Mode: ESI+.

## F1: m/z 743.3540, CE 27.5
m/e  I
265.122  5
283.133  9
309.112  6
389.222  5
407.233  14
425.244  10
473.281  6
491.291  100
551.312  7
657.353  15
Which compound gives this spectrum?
Losses from the precursor: C3H2O3 to 657.353. Formula candidates: C38H57NaO11P+ (score 0.11, explains 100%). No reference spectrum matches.

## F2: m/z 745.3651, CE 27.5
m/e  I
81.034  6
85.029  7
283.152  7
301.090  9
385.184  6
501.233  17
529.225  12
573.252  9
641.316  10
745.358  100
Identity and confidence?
No formula scored well. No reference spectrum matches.

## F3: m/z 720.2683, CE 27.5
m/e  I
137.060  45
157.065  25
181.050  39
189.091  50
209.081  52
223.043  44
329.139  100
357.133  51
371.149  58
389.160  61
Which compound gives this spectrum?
Low-mass fragments fit 137.060 C8H9O2+. Formula candidates: C29H47NNaO18+ (score 0.10, explains 100%). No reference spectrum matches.

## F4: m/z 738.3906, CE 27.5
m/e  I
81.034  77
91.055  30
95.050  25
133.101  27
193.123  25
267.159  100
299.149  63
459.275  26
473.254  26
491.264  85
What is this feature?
Best ion formula, uncertain: C34H60NO16+.
Peaks: 299.149: C15H23O6+; 267.159: C15H23O4+; 193.123: C12H17O2+; 133.101: C10H13+; 95.050: C6H7O+; 91.055: C7H7+; 81.034: C5H5O+

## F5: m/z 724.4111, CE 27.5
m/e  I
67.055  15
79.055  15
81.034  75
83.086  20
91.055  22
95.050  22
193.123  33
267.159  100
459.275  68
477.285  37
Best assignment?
Low-mass fragments fit 95.050 C6H7O+. Formula candidates: C38H64NO8P2+ (score 0.14, explains 84%). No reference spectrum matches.

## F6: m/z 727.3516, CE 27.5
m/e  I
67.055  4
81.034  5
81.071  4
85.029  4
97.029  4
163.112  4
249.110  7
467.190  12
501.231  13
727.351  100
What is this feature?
Low-mass fragments fit 163.112 C11H15O+. No formula scored well. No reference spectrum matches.

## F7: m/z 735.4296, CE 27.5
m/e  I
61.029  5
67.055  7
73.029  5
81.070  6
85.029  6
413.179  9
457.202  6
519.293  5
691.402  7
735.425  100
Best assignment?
Low-mass fragments fit 85.029 C4H5O2+, 81.070 C6H9+, 73.029 C3H5O2+. No formula scored well. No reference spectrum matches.

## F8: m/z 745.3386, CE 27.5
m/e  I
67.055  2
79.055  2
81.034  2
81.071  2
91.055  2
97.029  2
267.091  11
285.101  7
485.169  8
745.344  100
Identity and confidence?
Low-mass fragments fit 97.029 C5H5O2+. No formula scored well. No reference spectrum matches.

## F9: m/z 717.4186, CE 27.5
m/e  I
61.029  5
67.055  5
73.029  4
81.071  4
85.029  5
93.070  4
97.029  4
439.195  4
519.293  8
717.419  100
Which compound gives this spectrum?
Ion C38H62NaO11+, likely [M+Na]+ of C38H62O11; structure open.
Peaks: 717.419: precursor; 519.293: C27H44NaO8+; 439.195: C20H32NaO9+; 97.029: C5H5O2+; 93.070: C7H9+; 85.029: C4H5O2+; 81.071: C6H9+; 73.029: C3H5O2+; 67.055: C5H7+; 61.029: C2H5O2+

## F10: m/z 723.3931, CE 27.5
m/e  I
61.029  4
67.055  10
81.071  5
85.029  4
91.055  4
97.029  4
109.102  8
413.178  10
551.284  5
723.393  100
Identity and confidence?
Low-mass fragments fit 109.102 C8H13+, 97.029 C5H5O2+, 91.055 C7H7+. No formula scored well. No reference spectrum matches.

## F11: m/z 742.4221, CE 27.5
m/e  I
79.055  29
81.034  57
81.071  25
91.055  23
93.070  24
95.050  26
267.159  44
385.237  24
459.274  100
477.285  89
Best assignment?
Low-mass fragments fit 95.050 C6H7O+, 93.070 C7H9+, 91.055 C7H7+. No formula scored well. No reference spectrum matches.

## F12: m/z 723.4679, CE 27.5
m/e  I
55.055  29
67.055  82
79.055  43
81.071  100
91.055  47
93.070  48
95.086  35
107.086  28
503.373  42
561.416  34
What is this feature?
Best ion formula, uncertain: C40H67O11+.
Peaks: 561.416: C34H57O6+; 503.373: C31H51O5+; 107.086: C8H11+; 95.086: C7H11+; 93.070: C7H9+; 91.055: C7H7+; 81.071: C6H9+; 79.055: C6H7+; 67.055: C5H7+; 55.055: C4H7+

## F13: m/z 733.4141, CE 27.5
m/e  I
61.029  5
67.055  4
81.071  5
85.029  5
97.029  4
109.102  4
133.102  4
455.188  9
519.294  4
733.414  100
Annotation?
Ion C38H62NaO12+, likely [M+Na]+ of C38H62O12; structure open.
Peaks: 733.414: precursor; 519.294: C27H44NaO8+; 133.102: C10H13+; 109.102: C8H13+; 97.029: C5H5O2+; 85.029: C4H5O2+; 81.071: C6H9+; 67.055: C5H7+; 61.029: C2H5O2+

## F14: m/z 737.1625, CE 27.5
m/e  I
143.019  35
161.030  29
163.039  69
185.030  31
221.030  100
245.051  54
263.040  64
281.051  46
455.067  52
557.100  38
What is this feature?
Losses from the precursor: C6H12O6 to 557.100. No formula scored well. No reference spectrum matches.

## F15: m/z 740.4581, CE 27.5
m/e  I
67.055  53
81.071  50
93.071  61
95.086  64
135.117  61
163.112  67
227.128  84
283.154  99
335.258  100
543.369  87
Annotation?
Best ion formula, uncertain: C39H66NO12+.
Peaks: 543.369: C33H51O6+; 335.258: C21H35O3+; 283.154: C15H23O5+; 227.128: C12H19O4+; 163.112: C11H15O+; 135.117: C10H15+; 95.086: C7H11+; 93.071: C7H9+; 81.071: C6H9+; 67.055: C5H7+

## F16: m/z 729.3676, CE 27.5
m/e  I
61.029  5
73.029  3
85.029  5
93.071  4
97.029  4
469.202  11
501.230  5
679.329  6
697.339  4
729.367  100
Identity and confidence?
Low-mass fragments fit 97.029 C5H5O2+. No formula scored well. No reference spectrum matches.

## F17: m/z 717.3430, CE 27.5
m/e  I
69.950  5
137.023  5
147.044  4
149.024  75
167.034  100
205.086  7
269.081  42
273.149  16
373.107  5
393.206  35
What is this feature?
Formula candidates: C45H49O8+ (score 0.57, explains 82%). Top candidate: [M+H]+ of C45H48O8. If C45H49O8+: fragments: 393.206 C25H29O4+, 373.107 C23H17O5+, 273.149 C17H21O3+, 269.081 C16H13O4+, 205.086 C12H13O3+, 167.034 C8H7O4+, 149.024 C8H5O3+, 147.044 C9H7O2+, 137.023 C7H5O3+. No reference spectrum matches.

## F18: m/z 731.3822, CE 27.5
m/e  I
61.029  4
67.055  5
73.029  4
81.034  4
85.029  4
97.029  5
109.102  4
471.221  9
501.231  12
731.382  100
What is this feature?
Low-mass fragments fit 109.102 C8H13+, 97.029 C5H5O2+. No formula scored well. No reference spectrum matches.

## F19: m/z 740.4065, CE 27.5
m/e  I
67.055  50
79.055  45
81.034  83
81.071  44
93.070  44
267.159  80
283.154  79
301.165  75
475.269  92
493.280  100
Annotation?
Best ion formula, uncertain: C34H62NO16+.
Peaks: 301.165: C15H25O6+; 283.154: C15H23O5+; 267.159: C15H23O4+; 93.070: C7H9+; 81.071: C6H9+; 81.034: C5H5O+; 79.055: C6H7+; 67.055: C5H7+

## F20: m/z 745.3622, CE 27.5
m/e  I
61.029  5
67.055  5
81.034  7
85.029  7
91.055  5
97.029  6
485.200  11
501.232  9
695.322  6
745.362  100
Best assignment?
Best ion formula, uncertain: C34H58NaO16+.
Peaks: 745.362: precursor; 501.232: C22H38NaO11+; 485.200: C21H34NaO11+; 97.029: C5H5O2+; 91.055: C7H7+; 85.029: C4H5O2+; 81.034: C5H5O+; 67.055: C5H7+; 61.029: C2H5O2+

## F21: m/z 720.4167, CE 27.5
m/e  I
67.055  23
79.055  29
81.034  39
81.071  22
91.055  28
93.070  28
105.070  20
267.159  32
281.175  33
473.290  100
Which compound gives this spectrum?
Best ion formula, uncertain: C35H62NO14+.
Peaks: 281.175: C16H25O4+; 267.159: C15H23O4+; 105.070: C8H9+; 93.070: C7H9+; 91.055: C7H7+; 81.071: C6H9+; 81.034: C5H5O+; 79.055: C6H7+; 67.055: C5H7+

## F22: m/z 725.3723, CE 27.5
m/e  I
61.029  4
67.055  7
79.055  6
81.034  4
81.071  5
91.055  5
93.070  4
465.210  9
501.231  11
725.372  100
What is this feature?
Low-mass fragments fit 93.070 C7H9+. No formula scored well. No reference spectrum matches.

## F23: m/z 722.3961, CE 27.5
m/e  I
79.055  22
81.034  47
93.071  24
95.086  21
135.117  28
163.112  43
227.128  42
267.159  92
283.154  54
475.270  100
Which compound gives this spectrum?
Best ion formula, uncertain: C34H60NO15+.
Peaks: 283.154: C15H23O5+; 267.159: C15H23O4+; 227.128: C12H19O4+; 163.112: C11H15O+; 135.117: C10H15+; 95.086: C7H11+; 93.071: C7H9+; 81.034: C5H5O+; 79.055: C6H7+

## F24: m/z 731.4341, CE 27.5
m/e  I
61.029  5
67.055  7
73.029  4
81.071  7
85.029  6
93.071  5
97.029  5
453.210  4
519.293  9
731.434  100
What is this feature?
Ion C39H64NaO11+, likely [M+Na]+ of C39H64O11; structure open.
Peaks: 731.434: precursor; 519.293: C27H44NaO8+; 453.210: C21H34NaO9+; 97.029: C5H5O2+; 93.071: C7H9+; 85.029: C4H5O2+; 81.071: C6H9+; 73.029: C3H5O2+; 67.055: C5H7+; 61.029: C2H5O2+

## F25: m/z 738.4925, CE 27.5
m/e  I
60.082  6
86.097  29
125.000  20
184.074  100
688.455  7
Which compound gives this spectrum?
Formula candidates: C37H73NO11P+ (score 0.42, explains 66%); C42H69NNaO8+ (score 0.09, explains 62%). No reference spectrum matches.

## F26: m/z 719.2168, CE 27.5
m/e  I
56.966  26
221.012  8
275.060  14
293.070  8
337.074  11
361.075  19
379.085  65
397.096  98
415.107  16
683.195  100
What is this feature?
Best ion formula, uncertain: C32H40NaO17+.
Peaks: 415.107: C12H24NaO14+; 397.096: C12H22NaO13+; 379.085: C12H20NaO12+; 361.075: C12H18NaO11+; 337.074: C10H18NaO11+

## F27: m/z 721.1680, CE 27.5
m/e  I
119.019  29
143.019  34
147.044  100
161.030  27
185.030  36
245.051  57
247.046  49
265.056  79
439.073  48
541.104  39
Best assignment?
Losses from the precursor: C6H12O6 to 541.104. No formula scored well. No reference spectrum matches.

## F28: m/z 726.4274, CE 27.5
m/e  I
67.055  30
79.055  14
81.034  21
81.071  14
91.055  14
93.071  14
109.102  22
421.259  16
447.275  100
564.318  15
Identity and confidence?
Low-mass fragments fit 109.102 C8H13+. No formula scored well. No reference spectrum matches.

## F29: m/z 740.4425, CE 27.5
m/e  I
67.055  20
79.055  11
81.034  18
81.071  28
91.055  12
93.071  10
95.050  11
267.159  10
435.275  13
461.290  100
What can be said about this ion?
Low-mass fragments fit 93.071 C7H9+. Formula candidates: C39H68NO8P2+ (score 0.11, explains 75%). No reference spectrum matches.

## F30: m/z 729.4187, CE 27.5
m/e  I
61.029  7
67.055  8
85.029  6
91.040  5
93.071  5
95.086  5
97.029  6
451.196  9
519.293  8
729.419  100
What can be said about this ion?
Low-mass fragments fit 95.086 C7H11+. No formula scored well. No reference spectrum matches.

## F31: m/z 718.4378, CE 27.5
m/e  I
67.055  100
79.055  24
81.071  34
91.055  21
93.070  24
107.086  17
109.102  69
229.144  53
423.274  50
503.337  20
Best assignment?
Ion C36H64NO13+, likely [M+NH4]+ of C36H60O13; structure open.
Peaks: 423.274: C24H39O6+; 229.144: C12H21O4+; 109.102: C8H13+; 107.086: C8H11+; 93.070: C7H9+; 91.055: C7H7+; 81.071: C6H9+; 79.055: C6H7+; 67.055: C5H7+

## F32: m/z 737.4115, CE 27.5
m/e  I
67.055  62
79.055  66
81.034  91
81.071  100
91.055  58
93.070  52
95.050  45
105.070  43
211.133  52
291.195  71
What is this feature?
Best ion formula, uncertain: C39H61O13+.
Peaks: 291.195: C18H27O3+; 211.133: C12H19O3+; 105.070: C8H9+; 95.050: C6H7O+; 93.070: C7H9+; 91.055: C7H7+; 81.071: C6H9+; 81.034: C5H5O+; 79.055: C6H7+; 67.055: C5H7+

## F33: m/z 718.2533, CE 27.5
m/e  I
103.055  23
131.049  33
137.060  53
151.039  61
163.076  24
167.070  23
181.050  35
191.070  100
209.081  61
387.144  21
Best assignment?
Formula candidates: C29H45NNaO18+ (score 0.56, explains 100%). Top candidate: [M+Na]+ of C29H45NO18. If C29H45NNaO18+: fragments: 387.144 C21H23O7+, 209.081 C11H13O4+, 191.070 C11H11O3+, 181.050 C9H9O4+, 167.070 C9H11O3+, 163.076 C10H11O2+, 151.039 C8H7O3+, 137.060 C8H9O2+, 131.049 C9H7O+, 103.055 C8H7+. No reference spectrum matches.

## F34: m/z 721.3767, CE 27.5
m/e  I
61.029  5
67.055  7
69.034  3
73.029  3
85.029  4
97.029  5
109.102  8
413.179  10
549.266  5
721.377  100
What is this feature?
Low-mass fragments fit 109.102 C8H13+, 97.029 C5H5O2+. No formula scored well. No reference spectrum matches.

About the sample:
Source given for the study: Rhynchosia volubilis
Acquired on: Q Exactive
Title: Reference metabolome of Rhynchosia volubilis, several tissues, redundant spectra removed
